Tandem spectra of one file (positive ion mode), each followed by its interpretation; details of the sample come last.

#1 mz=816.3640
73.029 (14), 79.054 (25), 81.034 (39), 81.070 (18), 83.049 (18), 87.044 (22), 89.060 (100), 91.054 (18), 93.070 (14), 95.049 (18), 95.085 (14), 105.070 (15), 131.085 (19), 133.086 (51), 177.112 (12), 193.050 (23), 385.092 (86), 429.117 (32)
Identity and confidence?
Ion C38H58NO18+, likely [M+NH4]+ of C38H54O18; structure open. Elutes at 4.8 min.

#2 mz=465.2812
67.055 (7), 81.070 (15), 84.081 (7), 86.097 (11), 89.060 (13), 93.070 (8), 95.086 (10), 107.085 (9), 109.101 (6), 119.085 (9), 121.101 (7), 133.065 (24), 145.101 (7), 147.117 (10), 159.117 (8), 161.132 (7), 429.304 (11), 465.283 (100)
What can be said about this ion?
Losses from the precursor: HCl to 429.304. By mass alone: 147.117 C11H15+, 119.085 C9H11+, 107.085 C8H11+, 95.086 C7H11+, 93.070 C7H9+, 89.060 C4H9O2+, 86.097 C5H12N+, 81.070 C6H9+. Often a marker: 89.060 (polyethylene glycol unit), 86.097 (leucine or isoleucine immonium); isomers are possible. Elutes at 4.8 min.

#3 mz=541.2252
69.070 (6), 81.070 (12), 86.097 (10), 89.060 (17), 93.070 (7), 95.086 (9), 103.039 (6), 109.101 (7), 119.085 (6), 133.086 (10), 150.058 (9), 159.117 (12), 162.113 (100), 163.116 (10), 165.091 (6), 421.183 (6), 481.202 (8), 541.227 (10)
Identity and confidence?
By mass alone: 162.113 C7H16NO3+, 159.117 C12H15+, 109.101 C8H13+, 95.086 C7H11+, 93.070 C7H9+, 89.060 C4H9O2+, 86.097 C5H12N+, 81.070 C6H9+. Often a marker: 89.060 (polyethylene glycol unit); isomers are possible. Elutes at 4.8 min.

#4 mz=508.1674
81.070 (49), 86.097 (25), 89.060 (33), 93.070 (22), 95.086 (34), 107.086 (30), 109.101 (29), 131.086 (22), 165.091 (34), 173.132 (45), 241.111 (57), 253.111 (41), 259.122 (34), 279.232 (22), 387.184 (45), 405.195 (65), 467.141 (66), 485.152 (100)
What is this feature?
By mass alone: 173.132 C13H17+, 131.086 C10H11+, 109.101 C8H13+, 107.086 C8H11+, 95.086 C7H11+, 89.060 C4H9O2+, 86.097 C5H12N+, 81.070 C6H9+. Often a marker: 89.060 (polyethylene glycol unit), 86.097 (leucine or isoleucine immonium); isomers are possible. Elutes at 4.8 min.

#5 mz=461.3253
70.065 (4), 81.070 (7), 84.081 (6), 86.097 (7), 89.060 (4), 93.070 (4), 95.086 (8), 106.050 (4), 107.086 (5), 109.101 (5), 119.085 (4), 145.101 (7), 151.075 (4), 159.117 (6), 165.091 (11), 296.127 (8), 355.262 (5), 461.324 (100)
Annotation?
By mass alone: 159.117 C12H15+, 145.101 C11H13+, 109.101 C8H13+, 107.086 C8H11+, 95.086 C7H11+, 86.097 C5H12N+, 84.081 C5H10N+, 81.070 C6H9+. Often a marker: 86.097 (leucine or isoleucine immonium), 84.081 (lysine or pipecolate immonium); isomers are possible. Elutes at 4.8 min.

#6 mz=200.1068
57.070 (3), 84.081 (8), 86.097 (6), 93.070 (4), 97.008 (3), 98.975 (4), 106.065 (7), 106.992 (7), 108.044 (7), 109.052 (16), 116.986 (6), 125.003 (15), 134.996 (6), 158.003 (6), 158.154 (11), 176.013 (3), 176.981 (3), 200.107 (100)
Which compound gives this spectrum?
Ion C13H14NO+, likely [M+H]+ of C13H13NO; structure open. Elutes at 4.8 min.

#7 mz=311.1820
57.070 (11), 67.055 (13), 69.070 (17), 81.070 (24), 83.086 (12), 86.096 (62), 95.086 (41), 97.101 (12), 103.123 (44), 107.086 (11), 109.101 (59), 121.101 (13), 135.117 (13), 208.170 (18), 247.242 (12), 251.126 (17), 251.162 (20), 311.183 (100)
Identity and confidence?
Losses from the precursor: C2H4O2 to 251.162. By mass alone: 121.101 C9H13+, 109.101 C8H13+, 103.123 C5H15N2+, 95.086 C7H11+, 86.096 C5H12N+, 81.070 C6H9+, 69.070 C5H9+, 67.055 C5H7+. Often a marker: 86.096 (leucine or isoleucine immonium); isomers are possible. Candidate ion formulas, none certain: C13H23N6O3+ 0.18. Elutes at 4.8 min.

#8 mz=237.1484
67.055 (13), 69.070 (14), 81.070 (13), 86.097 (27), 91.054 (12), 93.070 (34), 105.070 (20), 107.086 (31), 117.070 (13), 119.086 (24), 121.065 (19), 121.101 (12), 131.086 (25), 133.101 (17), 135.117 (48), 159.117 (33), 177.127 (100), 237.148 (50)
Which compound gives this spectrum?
Losses from the precursor: C2H4O2 to 177.127. By mass alone: 159.117 C12H15+, 135.117 C10H15+, 131.086 C10H11+, 119.086 C9H11+, 107.086 C8H11+, 105.070 C8H9+, 93.070 C7H9+, 86.097 C5H12N+. Often a marker: 86.097 (leucine or isoleucine immonium); isomers are possible. Elutes at 4.9 min.

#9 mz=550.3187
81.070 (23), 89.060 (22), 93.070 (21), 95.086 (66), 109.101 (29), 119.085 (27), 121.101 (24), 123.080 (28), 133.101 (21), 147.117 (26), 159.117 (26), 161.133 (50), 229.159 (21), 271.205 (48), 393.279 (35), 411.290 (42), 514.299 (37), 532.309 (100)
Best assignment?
Losses from the precursor: H2O to 532.309, 2 H2O to 514.299. Tentative composition C30H48NO6S+. Elutes at 4.9 min.

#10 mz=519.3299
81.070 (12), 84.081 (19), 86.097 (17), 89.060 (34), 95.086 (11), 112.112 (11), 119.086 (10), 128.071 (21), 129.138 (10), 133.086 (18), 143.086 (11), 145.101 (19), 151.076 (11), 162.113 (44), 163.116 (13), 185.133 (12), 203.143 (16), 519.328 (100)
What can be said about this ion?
By mass alone: 162.113 C7H16NO3+, 145.101 C11H13+, 128.071 C6H10NO2+, 95.086 C7H11+, 89.060 C4H9O2+, 86.097 C5H12N+, 84.081 C5H10N+, 81.070 C6H9+. Often a marker: 89.060 (polyethylene glycol unit), 86.097 (leucine or isoleucine immonium), 84.081 (lysine or pipecolate immonium); isomers are possible. Elutes at 4.9 min.

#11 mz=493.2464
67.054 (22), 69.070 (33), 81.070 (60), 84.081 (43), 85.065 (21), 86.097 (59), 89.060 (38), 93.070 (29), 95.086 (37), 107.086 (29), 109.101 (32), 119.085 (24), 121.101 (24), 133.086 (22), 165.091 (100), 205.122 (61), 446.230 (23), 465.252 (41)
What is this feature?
Losses from the precursor: CO to 465.252. By mass alone: 109.101 C8H13+, 95.086 C7H11+, 93.070 C7H9+, 89.060 C4H9O2+, 86.097 C5H12N+, 84.081 C5H10N+, 81.070 C6H9+, 69.070 C5H9+. Often a marker: 89.060 (polyethylene glycol unit), 86.097 (leucine or isoleucine immonium), 84.081 (lysine or pipecolate immonium); isomers are possible. Elutes at 4.9 min.

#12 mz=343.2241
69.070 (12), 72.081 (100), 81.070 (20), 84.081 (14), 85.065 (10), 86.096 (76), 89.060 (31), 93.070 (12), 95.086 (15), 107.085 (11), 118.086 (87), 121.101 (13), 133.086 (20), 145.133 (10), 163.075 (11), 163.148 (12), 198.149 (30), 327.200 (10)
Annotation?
By mass alone: 121.101 C9H13+, 118.086 C5H12NO2+, 95.086 C7H11+, 89.060 C4H9O2+, 86.096 C5H12N+, 84.081 C5H10N+, 81.070 C6H9+, 72.081 C4H10N+. Often a marker: 89.060 (polyethylene glycol unit), 86.096 (leucine or isoleucine immonium); isomers are possible. Candidate ion formulas, none certain: C17H31N2O5+ 0.10. Elutes at 4.9 min.

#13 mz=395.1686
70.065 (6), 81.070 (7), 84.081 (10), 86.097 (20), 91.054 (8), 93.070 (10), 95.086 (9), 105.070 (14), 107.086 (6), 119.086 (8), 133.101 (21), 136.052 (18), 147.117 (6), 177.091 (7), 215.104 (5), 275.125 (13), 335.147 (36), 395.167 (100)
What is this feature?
Losses from the precursor: C2H4O2 to 335.147, C6H12O6 to 215.104. By mass alone: 119.086 C9H11+, 105.070 C8H9+, 95.086 C7H11+, 93.070 C7H9+, 91.054 C7H7+, 86.097 C5H12N+, 84.081 C5H10N+, 81.070 C6H9+. Often a marker: 91.054 (benzyl or tropylium), 86.097 (leucine or isoleucine immonium), 84.081 (lysine or pipecolate immonium); isomers are possible. Candidate ion formulas, none certain: C14H28N4O7P+ 0.27. Elutes at 4.9 min.

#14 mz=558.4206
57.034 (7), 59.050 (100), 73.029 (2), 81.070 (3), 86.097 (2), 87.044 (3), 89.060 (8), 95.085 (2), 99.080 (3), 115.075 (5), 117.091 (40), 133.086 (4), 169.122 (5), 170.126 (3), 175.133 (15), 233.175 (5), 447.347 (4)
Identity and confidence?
[M+NH4]+ of C27H56O10, probably PPG (9), CC(O)COC(C)COC(C)COC(C)COC(C)COC(C)COC(C)COC(C)COC(C)CO. Class: Organooxygen compounds. Elutes at 4.9 min.
Candidates for C27H56O10 [M+NH4]+, with the chance of each: PPG (9), CC(O)COC(C)COC(C)COC(C)COC(C)COC(C)COC(C)COC(C)COC(C)CO: 82%; not listed: 18%

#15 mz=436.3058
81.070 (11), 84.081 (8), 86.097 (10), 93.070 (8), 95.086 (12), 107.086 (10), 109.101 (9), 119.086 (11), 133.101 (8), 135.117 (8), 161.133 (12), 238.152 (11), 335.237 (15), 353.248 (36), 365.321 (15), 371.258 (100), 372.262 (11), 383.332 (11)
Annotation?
Tentative composition C25H42NO5+. This scan alone may not settle the call. Elutes at 4.9 min.

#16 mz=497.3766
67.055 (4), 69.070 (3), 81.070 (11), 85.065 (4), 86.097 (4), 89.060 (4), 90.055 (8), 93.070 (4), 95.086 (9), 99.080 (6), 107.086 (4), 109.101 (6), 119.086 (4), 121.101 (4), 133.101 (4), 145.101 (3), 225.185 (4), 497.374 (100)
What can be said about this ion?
By mass alone: 119.086 C9H11+, 109.101 C8H13+, 107.086 C8H11+, 99.080 C6H11O+, 95.086 C7H11+, 93.070 C7H9+, 90.055 C3H8NO2+, 81.070 C6H9+. Elutes at 4.9 min.

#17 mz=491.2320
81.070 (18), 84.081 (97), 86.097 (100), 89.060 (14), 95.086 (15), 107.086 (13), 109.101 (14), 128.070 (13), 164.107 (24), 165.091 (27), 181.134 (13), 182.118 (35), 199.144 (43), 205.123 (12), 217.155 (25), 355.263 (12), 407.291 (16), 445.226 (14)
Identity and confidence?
Losses from the precursor: CH2O2 to 445.226. By mass alone: 164.107 C10H14NO+, 128.070 C6H10NO2+, 109.101 C8H13+, 95.086 C7H11+, 89.060 C4H9O2+, 86.097 C5H12N+, 84.081 C5H10N+, 81.070 C6H9+. Often a marker: 86.097 (leucine or isoleucine immonium), 84.081 (lysine or pipecolate immonium); isomers are possible. Candidate ion formulas, none certain: C32H31N2O3+ 0.55. The first would be C32H30N2O3 as [M+H]+. Elutes at 4.9 min.

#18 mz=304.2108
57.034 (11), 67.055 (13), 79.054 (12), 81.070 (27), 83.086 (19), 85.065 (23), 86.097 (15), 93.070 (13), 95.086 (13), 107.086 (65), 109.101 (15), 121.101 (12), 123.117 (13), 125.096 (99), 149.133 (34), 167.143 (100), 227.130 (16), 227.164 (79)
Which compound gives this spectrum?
Ion C15H30NO5+, likely [M+NH4]+ of C15H26O5; structure open. Elutes at 4.9 min.

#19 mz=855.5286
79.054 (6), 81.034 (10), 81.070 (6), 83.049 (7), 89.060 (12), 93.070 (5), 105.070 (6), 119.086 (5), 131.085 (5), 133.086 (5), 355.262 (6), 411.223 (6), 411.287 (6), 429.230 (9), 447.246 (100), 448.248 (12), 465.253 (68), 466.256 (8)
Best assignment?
By mass alone: 105.070 C8H9+, 93.070 C7H9+, 89.060 C4H9O2+, 83.049 C5H7O+, 81.070 C6H9+, 81.034 C5H5O+, 79.054 C6H7+. Elutes at 4.9 min.

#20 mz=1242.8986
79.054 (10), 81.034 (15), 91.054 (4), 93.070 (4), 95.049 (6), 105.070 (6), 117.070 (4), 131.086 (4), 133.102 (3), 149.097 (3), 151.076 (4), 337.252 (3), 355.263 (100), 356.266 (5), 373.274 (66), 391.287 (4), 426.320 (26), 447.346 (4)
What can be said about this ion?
By mass alone: 105.070 C8H9+, 95.049 C6H7O+, 81.034 C5H5O+, 79.054 C6H7+. Elutes at 5.0 min.

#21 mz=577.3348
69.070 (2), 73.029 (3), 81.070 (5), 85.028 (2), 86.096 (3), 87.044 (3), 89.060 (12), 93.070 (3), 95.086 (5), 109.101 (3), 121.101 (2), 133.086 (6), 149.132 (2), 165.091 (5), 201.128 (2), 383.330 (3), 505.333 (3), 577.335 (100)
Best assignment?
By mass alone: 109.101 C8H13+, 95.086 C7H11+, 93.070 C7H9+, 89.060 C4H9O2+, 87.044 C4H7O2+, 86.096 C5H12N+, 81.070 C6H9+, 73.029 C3H5O2+. Often a marker: 89.060 (polyethylene glycol unit), 86.096 (leucine or isoleucine immonium); isomers are possible. Elutes at 5.0 min.

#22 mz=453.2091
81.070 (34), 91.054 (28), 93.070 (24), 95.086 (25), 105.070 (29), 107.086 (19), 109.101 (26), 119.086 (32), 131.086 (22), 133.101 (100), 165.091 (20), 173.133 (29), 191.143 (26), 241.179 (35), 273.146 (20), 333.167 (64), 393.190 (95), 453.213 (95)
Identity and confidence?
Losses from the precursor: C2H4O2 to 393.190, C6H12O6 to 273.146. By mass alone: 173.133 C13H17+, 119.086 C9H11+, 109.101 C8H13+, 105.070 C8H9+, 95.086 C7H11+, 93.070 C7H9+, 91.054 C7H7+, 81.070 C6H9+. Often a marker: 91.054 (benzyl or tropylium); isomers are possible. Elutes at 5.0 min.

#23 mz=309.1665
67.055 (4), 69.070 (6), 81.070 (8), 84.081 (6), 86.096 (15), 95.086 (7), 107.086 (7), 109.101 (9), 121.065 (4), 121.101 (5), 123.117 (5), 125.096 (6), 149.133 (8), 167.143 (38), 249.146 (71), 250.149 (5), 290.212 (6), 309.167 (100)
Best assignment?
Losses from the precursor: C2H4O2 to 249.146. By mass alone: 167.143 C11H19O+, 149.133 C11H17+, 109.101 C8H13+, 107.086 C8H11+, 95.086 C7H11+, 86.096 C5H12N+, 84.081 C5H10N+, 81.070 C6H9+. Often a marker: 86.096 (leucine or isoleucine immonium); isomers are possible. Elutes at 5.0 min.

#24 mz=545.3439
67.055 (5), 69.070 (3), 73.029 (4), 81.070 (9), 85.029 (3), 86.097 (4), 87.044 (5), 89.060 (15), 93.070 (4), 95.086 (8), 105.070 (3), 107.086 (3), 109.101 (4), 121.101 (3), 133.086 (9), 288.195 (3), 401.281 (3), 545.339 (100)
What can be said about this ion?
By mass alone: 109.101 C8H13+, 95.086 C7H11+, 89.060 C4H9O2+, 87.044 C4H7O2+, 86.097 C5H12N+, 81.070 C6H9+, 73.029 C3H5O2+, 67.055 C5H7+. Often a marker: 89.060 (polyethylene glycol unit), 86.097 (leucine or isoleucine immonium); isomers are possible. Candidate ion formulas, none certain: C27H49N2O9+ 0.24. Elutes at 5.0 min.

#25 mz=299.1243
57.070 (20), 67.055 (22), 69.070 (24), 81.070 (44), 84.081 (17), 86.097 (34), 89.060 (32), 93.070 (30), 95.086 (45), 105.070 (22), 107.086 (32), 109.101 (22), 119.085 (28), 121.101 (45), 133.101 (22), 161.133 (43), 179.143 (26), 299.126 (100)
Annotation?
By mass alone: 161.133 C12H17+, 121.101 C9H13+, 107.086 C8H11+, 95.086 C7H11+, 93.070 C7H9+, 89.060 C4H9O2+, 86.097 C5H12N+, 81.070 C6H9+. Often a marker: 89.060 (polyethylene glycol unit), 86.097 (leucine or isoleucine immonium); isomers are possible. Candidate ion formulas, none certain: C13H19N2O6+ 0.26. Elutes at 5.0 min.

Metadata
Species: Homo sapiens
Instrument: Q Exactive
Study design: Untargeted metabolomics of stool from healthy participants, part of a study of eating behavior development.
This injection: clinical group: healthy; method: C18 RP-UHPLC, Q Exactive, positive mode; extract: ethanol-water (9:1); material: stool
Project: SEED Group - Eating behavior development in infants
Keywords: Metabolomics
MassIVE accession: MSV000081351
